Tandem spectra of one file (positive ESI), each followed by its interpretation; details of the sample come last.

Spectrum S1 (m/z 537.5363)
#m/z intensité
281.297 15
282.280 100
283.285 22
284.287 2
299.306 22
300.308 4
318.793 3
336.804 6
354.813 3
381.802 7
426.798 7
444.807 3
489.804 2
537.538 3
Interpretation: Tentatively N-[2-(hexadecanoylamino)ethyl]hexadecanamide, CCCCCCCCCCCCCCCC(=O)NCCNC(=O)CCCCCCCCCCCCCCC or a related isomer (C34H68N2O2, [M+H]+). RT = 11.3 min.
Chance of each structure for C34H68N2O2 [M+H]+: N-[2-(hexadecanoylamino)ethyl]hexadecanamide, CCCCCCCCCCCCCCCC(=O)NCCNC(=O)CCCCCCCCCCCCCCC, p=66%; other, p=34%
Peak formulas, by exact mass: 537.538 C34H69N2O2+ precursor; 299.306 C18H39N2O+; 282.280 C18H36NO+; 281.297 C18H37N2+

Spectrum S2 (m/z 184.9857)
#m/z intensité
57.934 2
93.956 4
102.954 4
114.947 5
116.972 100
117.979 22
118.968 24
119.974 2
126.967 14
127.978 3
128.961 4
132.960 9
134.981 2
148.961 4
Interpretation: Likely inorganic or metal-containing ion. RT = 12.1 min

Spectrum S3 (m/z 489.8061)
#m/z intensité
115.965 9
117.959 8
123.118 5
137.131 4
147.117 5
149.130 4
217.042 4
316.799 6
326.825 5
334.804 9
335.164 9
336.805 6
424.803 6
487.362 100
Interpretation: Likely inorganic or metal-containing ion. RT = 11.2 min

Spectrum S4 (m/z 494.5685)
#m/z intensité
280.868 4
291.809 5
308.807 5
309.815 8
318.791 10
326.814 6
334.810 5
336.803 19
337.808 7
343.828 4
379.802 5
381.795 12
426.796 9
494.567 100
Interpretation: Likely inorganic or metal-containing ion. This scan alone may not settle the call. RT = 11.7 min

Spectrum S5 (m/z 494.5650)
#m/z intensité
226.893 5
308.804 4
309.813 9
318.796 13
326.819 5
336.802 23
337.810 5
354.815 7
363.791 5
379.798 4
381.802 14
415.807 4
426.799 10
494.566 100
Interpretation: Likely inorganic or metal-containing ion. RT = 11.7 min

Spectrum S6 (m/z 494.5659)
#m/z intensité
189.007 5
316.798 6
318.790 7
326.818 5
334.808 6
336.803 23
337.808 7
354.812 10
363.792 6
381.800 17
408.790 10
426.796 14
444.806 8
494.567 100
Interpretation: Likely inorganic or metal-containing ion. RT = 11.7 min

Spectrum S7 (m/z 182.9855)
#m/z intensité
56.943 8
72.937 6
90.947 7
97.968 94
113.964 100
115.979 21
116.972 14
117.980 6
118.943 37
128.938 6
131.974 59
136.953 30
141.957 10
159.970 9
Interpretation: Likely inorganic or metal-containing ion. RT = 12.4 min

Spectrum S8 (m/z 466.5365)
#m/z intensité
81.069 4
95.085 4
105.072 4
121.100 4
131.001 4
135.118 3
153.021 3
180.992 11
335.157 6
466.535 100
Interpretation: Tentative composition C32H68N+. This scan alone may not settle the call. RT = 11.3 min

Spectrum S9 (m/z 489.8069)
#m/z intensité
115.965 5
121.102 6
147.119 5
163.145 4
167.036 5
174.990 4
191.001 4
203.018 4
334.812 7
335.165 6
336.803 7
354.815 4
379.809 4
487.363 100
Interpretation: Likely inorganic or metal-containing ion. This scan alone may not settle the call. RT = 11.2 min

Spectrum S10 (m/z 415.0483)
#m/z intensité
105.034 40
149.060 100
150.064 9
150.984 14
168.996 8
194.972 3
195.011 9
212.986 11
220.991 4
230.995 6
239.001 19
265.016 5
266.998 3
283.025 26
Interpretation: No annotation. RT = 12.4 min

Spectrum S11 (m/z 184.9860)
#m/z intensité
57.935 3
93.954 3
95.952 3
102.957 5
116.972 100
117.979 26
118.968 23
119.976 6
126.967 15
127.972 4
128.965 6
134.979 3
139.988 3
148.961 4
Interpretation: Likely inorganic or metal-containing ion. RT = 11.6 min

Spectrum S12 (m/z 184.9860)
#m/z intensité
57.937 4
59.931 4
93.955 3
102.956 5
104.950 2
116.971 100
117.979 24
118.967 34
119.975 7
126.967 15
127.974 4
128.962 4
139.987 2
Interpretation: Likely inorganic or metal-containing ion. RT = 11.7 min

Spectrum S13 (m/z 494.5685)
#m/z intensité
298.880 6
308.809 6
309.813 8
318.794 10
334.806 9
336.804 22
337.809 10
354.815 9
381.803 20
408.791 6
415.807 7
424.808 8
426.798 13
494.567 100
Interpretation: Likely inorganic or metal-containing ion. RT = 11.5 min

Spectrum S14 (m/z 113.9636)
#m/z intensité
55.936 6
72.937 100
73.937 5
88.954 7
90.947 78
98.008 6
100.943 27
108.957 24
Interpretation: Likely inorganic or metal-containing ion. RT = 12.4 min

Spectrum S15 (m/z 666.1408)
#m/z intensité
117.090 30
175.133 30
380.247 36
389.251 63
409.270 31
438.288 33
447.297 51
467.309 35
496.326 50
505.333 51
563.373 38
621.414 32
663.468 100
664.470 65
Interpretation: Not annotated. RT = 11.2 min

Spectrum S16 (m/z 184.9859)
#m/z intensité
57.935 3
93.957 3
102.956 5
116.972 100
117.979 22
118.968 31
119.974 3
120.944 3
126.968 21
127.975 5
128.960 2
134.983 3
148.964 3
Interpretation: Likely inorganic or metal-containing ion. RT = 11.1 min

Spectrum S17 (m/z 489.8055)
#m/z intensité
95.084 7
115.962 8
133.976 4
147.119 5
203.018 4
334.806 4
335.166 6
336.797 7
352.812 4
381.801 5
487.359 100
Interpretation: Likely inorganic or metal-containing ion. This scan alone may not settle the call. RT = 11.1 min

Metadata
Sample origin: Homo sapiens
MS platform: maXis
Preparation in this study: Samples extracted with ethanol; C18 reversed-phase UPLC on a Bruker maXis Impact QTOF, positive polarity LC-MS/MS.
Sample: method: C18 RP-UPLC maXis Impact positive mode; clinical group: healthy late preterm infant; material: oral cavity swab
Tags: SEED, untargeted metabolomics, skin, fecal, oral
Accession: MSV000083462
